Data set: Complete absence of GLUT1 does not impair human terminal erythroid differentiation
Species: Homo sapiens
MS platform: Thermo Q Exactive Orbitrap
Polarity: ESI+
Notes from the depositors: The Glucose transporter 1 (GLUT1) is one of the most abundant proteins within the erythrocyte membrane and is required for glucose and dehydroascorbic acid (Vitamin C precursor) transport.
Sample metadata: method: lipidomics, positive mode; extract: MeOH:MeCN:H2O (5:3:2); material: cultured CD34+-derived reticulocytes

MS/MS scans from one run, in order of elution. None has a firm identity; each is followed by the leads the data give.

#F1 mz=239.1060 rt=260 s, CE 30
Dominant, > 70 %: 239.1057 [precursor]
Minor, 10–30 %: 89.0603 [C4H9O2+], 102.1282 [C6H16N+], 133.0860 [C6H13O3+]
Trace, ≤ 10 %: 66.9634, 67.9595, 72.9330, 86.0693, 88.9863 [C2HO4+], 92.1015, 123.0803 [C8H11O+], 131.1177 [C6H15N2O+], 137.0222, 155.0069, 155.0318, 156.0831, 179.0402
Assignment: Tentative composition C8H19N2O4S+. This spectrum alone may not be enough to confirm it. The spectrum may be mixed.
Chance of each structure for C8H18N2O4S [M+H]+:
4-(2-Hydroxyethyl)-1-piperazineethanesulfonic acid, O=S(=O)(O)CCN1CCN(CCO)CC1, p=0.35
not listed, p=0.65

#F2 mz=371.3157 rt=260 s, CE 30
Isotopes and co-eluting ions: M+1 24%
Dominant, > 70 %: 129.0547 [C6H9O3+]
Major, 30–70 %: 101.0601 [C5H9O2+], 111.0445 [C6H7O2+], 147.0651 [C6H11O4+], 268.2633
Minor, 10–30 %: 55.0550 [C4H7+], 57.0706 [C4H9+], 59.0611, 73.0476, 91.0582, 285.0087
Assignment: [M+H]+ of C22H42O4, probably Di(2-ethylhexyl) adipate, CCCCC(CC)COC(=O)CCCCC(=O)OCC(CC)CCCC. Class: Fatty Acyls.
Chance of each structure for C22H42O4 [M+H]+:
Di(2-ethylhexyl) adipate, CCCCC(CC)COC(=O)CCCCC(=O)OCC(CC)CCCC, p=0.81
Dioctyl adipate, CCCCCCCCOC(=O)CCCCC(=O)OCCCCCCCC, p=0.05
not listed, p=0.14

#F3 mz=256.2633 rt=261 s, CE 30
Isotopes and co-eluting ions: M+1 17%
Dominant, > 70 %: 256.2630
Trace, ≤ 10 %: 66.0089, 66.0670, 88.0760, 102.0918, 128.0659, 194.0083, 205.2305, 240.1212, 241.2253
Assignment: Likely formula C16H33NO ([M+H]+, ion C16H34NO+).

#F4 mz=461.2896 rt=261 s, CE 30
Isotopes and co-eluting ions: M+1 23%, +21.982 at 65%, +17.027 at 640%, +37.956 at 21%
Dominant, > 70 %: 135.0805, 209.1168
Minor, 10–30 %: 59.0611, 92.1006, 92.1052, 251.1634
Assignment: Tentative composition C27H41O6+. Another ion of the same compound would help confirm this.

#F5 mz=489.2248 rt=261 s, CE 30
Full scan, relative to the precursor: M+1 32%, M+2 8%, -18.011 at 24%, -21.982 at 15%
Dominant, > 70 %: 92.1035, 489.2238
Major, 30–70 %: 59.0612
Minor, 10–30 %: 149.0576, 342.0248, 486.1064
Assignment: Composition C28H34NaO6+; not identified further. Another ion of the same compound would help confirm this. Much of the strong signal is not assigned to this ion.

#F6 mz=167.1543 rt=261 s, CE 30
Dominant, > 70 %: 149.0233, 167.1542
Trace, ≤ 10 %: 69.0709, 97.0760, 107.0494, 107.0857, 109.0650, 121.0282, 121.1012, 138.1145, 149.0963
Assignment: Tentative composition C10H19N2+. This spectrum alone may not be enough to confirm it. The spectrum may be mixed.

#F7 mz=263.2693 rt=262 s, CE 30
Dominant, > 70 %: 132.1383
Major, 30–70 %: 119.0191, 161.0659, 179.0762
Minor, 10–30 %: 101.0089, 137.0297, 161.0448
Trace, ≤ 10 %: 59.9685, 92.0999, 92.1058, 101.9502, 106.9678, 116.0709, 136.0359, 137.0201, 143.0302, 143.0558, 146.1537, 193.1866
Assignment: Tentative composition C14H35N2O2+. Much of the strong signal is not assigned to this ion. The spectrum may be mixed.

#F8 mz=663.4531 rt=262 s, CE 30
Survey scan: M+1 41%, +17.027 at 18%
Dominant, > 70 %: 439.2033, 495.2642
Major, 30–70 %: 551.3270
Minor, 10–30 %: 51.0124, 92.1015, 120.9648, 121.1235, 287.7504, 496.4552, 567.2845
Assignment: Composition C42H64O4P+; not identified further. A better scan would help confirm this.

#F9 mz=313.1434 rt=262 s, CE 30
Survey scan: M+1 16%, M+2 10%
Dominant, > 70 %: 91.0549 [C7H7+]
Minor, 10–30 %: 83.0864 [C6H11+], 88.8763, 92.1022, 95.0858 [C7H11+], 149.0230 [C8H5O3+], 204.9346
Assignment: Likely Benzyl butyl phthalate, CCCCOC(=O)c1ccccc1C(=O)OCc1ccccc1 or a close isomer (C19H20O4, [M+H]+). Class: Benzene and substituted derivatives.
Chance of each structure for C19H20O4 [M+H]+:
Benzyl butyl phthalate, CCCCOC(=O)c1ccccc1C(=O)OCc1ccccc1, p=0.90
not listed, p=0.10

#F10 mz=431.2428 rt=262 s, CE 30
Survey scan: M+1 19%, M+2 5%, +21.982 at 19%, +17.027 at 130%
Dominant, > 70 %: 135.0805 [C9H11O+]
Major, 30–70 %: 209.1173 [C12H17O3+]
Minor, 10–30 %: 59.0612, 92.1023, 161.0961 [C11H13O+], 191.1066 [C12H15O2+], 237.8773
Trace, ≤ 10 %: 55.0209, 158.9210
Assignment: Likely formula C25H34O6 ([M+H]+, ion C25H35O6+). Class: Benzene and substituted derivatives.

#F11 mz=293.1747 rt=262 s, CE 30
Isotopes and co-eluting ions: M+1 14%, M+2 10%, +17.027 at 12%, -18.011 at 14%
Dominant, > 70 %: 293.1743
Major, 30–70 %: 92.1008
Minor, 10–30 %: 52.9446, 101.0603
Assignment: Tentative composition C17H25O4+. A better scan would help confirm this.

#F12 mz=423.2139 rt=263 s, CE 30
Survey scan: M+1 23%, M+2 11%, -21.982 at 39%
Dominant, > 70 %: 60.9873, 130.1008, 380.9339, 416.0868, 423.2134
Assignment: Composition C24H32NaO5+; not identified further. Another ion of the same compound would help confirm this. Much of the strong signal is not assigned to this ion.

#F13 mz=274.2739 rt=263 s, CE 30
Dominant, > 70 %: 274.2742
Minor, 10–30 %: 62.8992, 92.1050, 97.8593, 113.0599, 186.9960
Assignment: Tentative composition C16H36NO2+. The spectrum may be mixed.

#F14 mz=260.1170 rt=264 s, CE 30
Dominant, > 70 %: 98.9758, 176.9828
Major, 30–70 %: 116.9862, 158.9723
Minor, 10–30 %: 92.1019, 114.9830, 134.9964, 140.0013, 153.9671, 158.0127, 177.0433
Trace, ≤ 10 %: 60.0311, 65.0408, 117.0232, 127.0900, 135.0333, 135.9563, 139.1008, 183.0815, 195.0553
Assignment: Reads as calcium adduct ion (CaC10H22NO4+). The spectrum may be mixed.

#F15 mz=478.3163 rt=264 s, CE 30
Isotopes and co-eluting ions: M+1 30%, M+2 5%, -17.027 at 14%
Dominant, > 70 %: 209.1170 [C12H17O3+]
Major, 30–70 %: 135.0804 [C9H11O+]
Minor, 10–30 %: 88.1127, 251.1638 [C15H23O3+]
Trace, ≤ 10 %: 75.0447 [C3H7O2+], 92.1043, 117.0549 [C5H9O3+], 117.0914, 191.1064, 209.1374
Assignment: Tentative composition C27H44NO6+. Class: Benzene and substituted derivatives.

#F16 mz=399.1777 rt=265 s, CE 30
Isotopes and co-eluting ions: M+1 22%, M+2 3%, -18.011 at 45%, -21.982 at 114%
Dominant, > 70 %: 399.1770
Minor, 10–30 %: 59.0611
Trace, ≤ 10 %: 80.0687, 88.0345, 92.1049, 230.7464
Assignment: Composition C21H28NaO6+; not identified further. Another ion of the same compound would help confirm this.
